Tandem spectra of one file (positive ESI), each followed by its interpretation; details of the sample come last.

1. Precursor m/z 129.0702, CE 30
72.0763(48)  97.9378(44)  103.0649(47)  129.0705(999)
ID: Ion formula probably C10H9+. RT 299 s.

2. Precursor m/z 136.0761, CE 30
94.0653(46) [C6H8N+ (C2H2O lost)]  121.0881(22)  136.0761(999) [C8H10NO+ precursor]
ID: Ion formula C8H10NO+; adduct and structure open. A better scan would help confirm this. (p = 0.98). RT 244 s.

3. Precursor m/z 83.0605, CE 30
55.0546(6)  56.0499(24) [C3H6N+ (HCN lost)]  83.0605(999) [C4H7N2+ precursor]
ID: Likely formula C4H6N2 ([M+H]+, ion C4H7N2+). (p = 0.93). RT 92 s.
Chance of each structure for C4H6N2 [M+H]+: Fomepizole, Cc1cn[nH]c1 35%; 4-methylimidazole, Cc1cnc[nH]1 5%; N-methylpyrazole, Cn1cccn1 4%; 5-methyl-1H-pyrazole, Cc1ccn[nH]1 3%; 1-Methylimidazole, Cn1ccnc1 3%; something else 50%

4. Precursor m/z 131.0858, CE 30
80.7990(52)  84.2061(36)  91.0547(322) [C7H7+ (C3H4 lost)]  96.5405(41)  129.0702(74)  131.0860(999) [C10H11+ precursor]
ID: Ion formula C10H11+; adduct and structure open. (p = 1.00). RT 300 s.

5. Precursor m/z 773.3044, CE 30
297.1241(286) [C17H17N2O3+]  311.1398(341) [C18H19N2O3+]  597.2721(999) [C34H37N4O6+ (C6H8O6 lost)]  773.3052(42) [C40H45N4O12+ precursor]
ID: Likely formula C40H44N4O12 ([M+H]+, ion C40H45N4O12+). Likely class: Tetrapyrroles and derivatives. (p = 0.75). RT 337 s.
Chance of each structure for C40H44N4O12 [M+H]+: C=CC1=C(C)C(C=c2[nH]c(=Cc3[nH]c(C=C4NC(=O)C(C)=C4C=C)c(C)c3CCC(=O)OC3OC(C(=O)O)C(O)C(O)C3O)c(CCC(=O)OC)c2C)=NC1=O (in silico) 7%; C=CC1=C(C)C(=Cc2[nH]c(C=c3[nH]c(=CC4=NC(=O)C(C)=C4C=C)c(C)c3CCC(=O)OC)c(CCC(=O)OC3OC(C(=O)O)C(O)C(O)C3O)c2C)NC1=O (in silico) 4%; something else 89%

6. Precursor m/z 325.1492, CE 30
116.0519(11)  146.8373(11)  155.0428(68) [C4H8N2NaO3+ (C8H14N2O2 lost)]  173.8355(10)  208.1057(55) [C8H15N3NaO2+ (C4H7NO3 lost)]  212.0650(45) [C6H11N3NaO4+ (C6H11NO lost)]  222.1228(45)  236.1007(16) [C9H15N3NaO3+ (C3H7NO2 lost)]  254.1119(238) [C9H17N3NaO4+ (C3H5NO lost)]  268.1283(14) [C10H19N3NaO4+ (C2H3NO lost)]  281.3271(12)  282.9897(12)  325.1494(999) [C12H22N4NaO5+ precursor]
ID: Ion formula probably C12H22N4NaO5+. (p = 0.80). RT 489 s.
Chance of each structure for C12H22N4O5 [M+Na]+: CC(N)C(=O)NC(C)C(=O)NC(C)C(=O)NC(C)C(=O)O 19%; CC(C)CC(NC(=O)CN)C(=O)NCC(=O)NCC(=O)O 5%; something else 76%

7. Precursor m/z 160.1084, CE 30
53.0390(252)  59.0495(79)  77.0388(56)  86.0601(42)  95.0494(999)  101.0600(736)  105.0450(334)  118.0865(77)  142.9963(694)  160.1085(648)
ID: Likely formula C6H13N3O2 ([M+H]+, ion C6H14N3O2+). RT 308 s.

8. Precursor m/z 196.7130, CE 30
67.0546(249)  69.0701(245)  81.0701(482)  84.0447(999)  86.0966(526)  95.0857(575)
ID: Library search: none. No confident formula. The spectrum may be mixed. RT 322 s.

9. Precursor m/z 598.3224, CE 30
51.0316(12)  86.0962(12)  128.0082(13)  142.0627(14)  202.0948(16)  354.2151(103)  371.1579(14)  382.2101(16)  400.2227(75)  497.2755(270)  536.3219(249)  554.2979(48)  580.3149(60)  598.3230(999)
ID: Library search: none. No confident formula. RT 399 s.

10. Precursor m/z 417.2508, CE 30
70.0653(312) [C4H8N+]  72.0809(521) [C4H10N+]  86.0966(955) [C5H12N+]  159.0929(95) [C10H11N2+]  185.1653(999) [C10H21N2O+]  188.0710(695) [C11H10NO2+]  205.0980(455) [C11H13N2O2+]  213.1602(365) [C11H21N2O2+]  316.2637(44)  318.1821(50) [C17H24N3O3+ (C5H9NO lost)]  334.2743(118)  381.3132(89)  399.3222(365)
ID: Tentatively CCC(C)C(N)C(=O)NC(C(=O)NC(Cc1c[nH]c2ccccc12)C(=O)O)C(C)C or a related isomer (C22H32N4O4, [M+H]+). (p = 0.52). RT 372 s.
Chance of each structure for C22H32N4O4 [M+H]+: CCC(C)C(N)C(=O)NC(C(=O)NC(Cc1c[nH]c2ccccc12)C(=O)O)C(C)C 14%; CCC(C)C(NC(=O)C(N)C(C)C)C(=O)NC(Cc1c[nH]c2ccccc12)C(=O)O 8%; CC(C)CC(N)C(=O)NC(C(=O)NC(Cc1c[nH]c2ccccc12)C(=O)O)C(C)C 8%; something else 70%

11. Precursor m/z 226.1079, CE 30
67.0544(36) [C5H7+ (C6H9NO4 lost)]  81.0700(99) [C6H9+ (C5H7NO4 lost)]  83.0493(13) [C5H7O+ (C6H9NO3 lost)]  83.0858(46) [C6H11+ (C5H5NO4 lost)]  85.0653(9) [C5H9O+ (C6H7NO3 lost)]  91.0544(13) [C7H7+ (C4H9NO4 lost)]  93.0700(32) [C7H9+ (C4H7NO4 lost)]  95.0857(97) [C7H11+ (C4H5NO4 lost)]  97.0649(14) [C6H9O+ (C5H7NO3 lost)]  98.0601(10) [C5H8NO+ (C6H8O3 lost)]  107.0858(52) [C8H11+ (C3H5NO4 lost)]  111.0808(12) [C7H11O+ (C4H5NO3 lost)]  121.1010(11) [C9H13+ (C2H3NO4 lost)]  124.0756(11) [C7H10NO+ (C4H6O3 lost)]  131.0858(29) [C10H11+ (CH5NO4 lost)]  144.0656(30) [C6H10NO3+ (C5H6O lost)]  145.1017(9)  147.1173(13)  149.1323(26)  163.1486(50)  166.0867(25) [C9H12NO2+ (C2H4O2 lost)]  173.1329(107)  180.1019(32) [C10H14NO2+ (CH2O2 lost)]  180.1747(44)  191.1439(33)  208.0970(28) [C11H14NO3+ (H2O lost)]  209.1547(34)  226.1079(999) [C11H16NO4+ precursor]
ID: Ion formula C11H16NO4+; adduct and structure open. (p = 0.92) The spectrum may be mixed. RT 146 s.

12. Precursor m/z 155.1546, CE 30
55.0547(16) [C4H7+ (C5H12N2 lost)]  58.0348(14)  67.0544(25) [C5H7+ (C4H12N2 lost)]  73.0762(211) [C3H9N2+ (C6H10 lost)]  83.0857(17) [C6H11+ (C3H8N2 lost)]  88.8665(17)  104.9431(13)  109.0657(17)  109.1013(22) [C8H13+ (CH6N2 lost)]  155.1546(999) [C9H19N2+ precursor]
ID: Likely formula C9H18N2 ([M+H]+, ion C9H19N2+). Likely class: Organonitrogen compounds. (p = 0.85). RT 158 s.
Chance of each structure for C9H18N2 [M+H]+: N'-cyclohexyl-N,N-dimethylmethanimidamide, CN(C)C=NC1CCCCC1 7%; N'-cyclohexylpropanimidamide, CCC(N)=NC1CCCCC1 5%; something else 88%

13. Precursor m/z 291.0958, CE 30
98.0606(15) [C5H8NO+ (C7H8NNaO4 lost)]  98.0962(16) [C6H12N+ (C6H4NNaO5 lost)]  128.0322(277) [C3H7NNaO3+ (C9H9NO2 lost)]  158.0580(25) [C8H9NNaO+ (C4H7NO4 lost)]  162.0505(68)  178.0602(25)  261.0845(23) [C11H14N2NaO4+ (CH2O lost)]  261.9850(17)  291.0960(999) [C12H16N2NaO5+ precursor]
ID: Tentatively Ser-Tyr, NC(CO)C(=O)NC(Cc1ccc(O)cc1)C(=O)O or a related isomer (C12H16N2O5, [M+Na]+). Likely class: Carboxylic acids and derivatives. (p = 0.64). RT 506 s.
Chance of each structure for C12H16N2O5 [M+Na]+: Ser-Tyr, NC(CO)C(=O)NC(Cc1ccc(O)cc1)C(=O)O 19%; Tyrosyl-Serine, NC(Cc1ccc(O)cc1)C(=O)NC(CO)C(=O)O 6%; something else 75%

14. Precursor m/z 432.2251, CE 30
72.0809(105) [C4H10N+]  130.0657(235) [C9H8N+]  132.0811(42) [C9H10N+]  159.0925(365) [C10H11N2+]  170.0603(162) [C11H8NO+]  186.1287(203) [C13H16N+]  187.0869(196) [C11H11N2O+]  213.1391(145) [C14H17N2+]  241.1347(440) [C15H17N2O+ (C6H13N3O4 lost)]  246.1448(46) [C10H20N3O4+ (C11H10N2O lost)]  258.1610(999) [C15H20N3O+ (C6H10N2O4 lost)]  269.1285(102) [C16H17N2O2+ (C5H13N3O3 lost)]  286.1560(469) [C16H20N3O2+ (C5H10N2O3 lost)]  415.1989(60) [C21H27N4O5+ (NH3 lost)]
ID: Ion formula probably C21H30N5O5+. (p = 0.79). RT 436 s.

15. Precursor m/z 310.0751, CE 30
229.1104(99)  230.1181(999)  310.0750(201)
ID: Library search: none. Tentative formulas, best first: C14H16NO5S+ (94% of fragment height). If right, neutral C14H15NO5S, [M+H]+. Neutral losses: SO3 to 230.1181. RT 112 s.

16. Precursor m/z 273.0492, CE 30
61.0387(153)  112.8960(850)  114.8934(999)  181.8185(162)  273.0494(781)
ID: Reads as inorganic or metal-containing ion. (p = 0.65). RT 423 s.

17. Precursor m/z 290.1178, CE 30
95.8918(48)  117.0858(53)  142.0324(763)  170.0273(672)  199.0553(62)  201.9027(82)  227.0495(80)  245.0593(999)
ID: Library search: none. Tentative formulas, best first: C11H20N3O4S+ (75% of fragment height). If right, neutral C11H19N3O4S, [M+H]+. Assuming C11H20N3O4S+: main product ions: 245.0593 C9H13N2O4S+, 227.0495 C9H11N2O3S+, 170.0273 C7H8NO2S+, 142.0324 C6H8NOS+. Neutral losses: C2H7N to 245.0593. RT 435 s.

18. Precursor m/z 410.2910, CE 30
60.0810(86) [C3H10N+]  67.0546(126) [C5H7+]  71.0856(26) [C5H11+]  81.0699(24) [C6H9+]  85.0284(34) [C4H5O2+]  91.0542(37) [C7H7+]  95.0851(18) [C7H11+]  98.8990(14)  99.0807(22) [C6H11O+]  107.0854(21) [C8H11+]  109.1015(144) [C8H13+]  119.0857(118) [C9H11+]  123.1173(18) [C9H15+]  133.1011(87) [C10H13+]  163.1485(20) [C12H19+]  185.0862(17)  189.1643(191) [C14H21+]  207.1748(30) [C14H23O+]  295.1221(17)  351.2167(24) [C20H31O5+ (C3H9N lost)]  410.2911(999) [C23H40NO5+ precursor]
ID: Likely formula C23H39NO5 ([M+H]+, ion C23H40NO5+). (p = 0.79). RT 235 s.

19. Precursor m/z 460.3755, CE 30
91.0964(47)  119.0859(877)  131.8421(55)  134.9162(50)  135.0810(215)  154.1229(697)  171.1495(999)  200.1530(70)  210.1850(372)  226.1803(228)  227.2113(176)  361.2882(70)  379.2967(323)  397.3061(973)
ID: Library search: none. Tentative formulas, best first: C24H50N3O5+ (74% of fragment height). If right, neutral C24H49N3O5, [M+H]+. Assuming C24H50N3O5+: main product ions: 397.3061 C22H41N2O4+, 379.2967 C22H39N2O3+, 226.1803 C13H24NO2+, 210.1850 C13H24NO+, 171.1495 C9H19N2O+, 154.1229 C9H16NO+, 135.0810 C9H11O+, 119.0859 C9H11+. RT 94 s.

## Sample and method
Sample origin: Homo sapiens
Acquired on: Thermo Q Exactive Plus Orbitrap
Time: time point 15
Method: HILIC, positive mode
Material: jejunum lumen supernatant
Sample: factor: Time point 15
Dataset: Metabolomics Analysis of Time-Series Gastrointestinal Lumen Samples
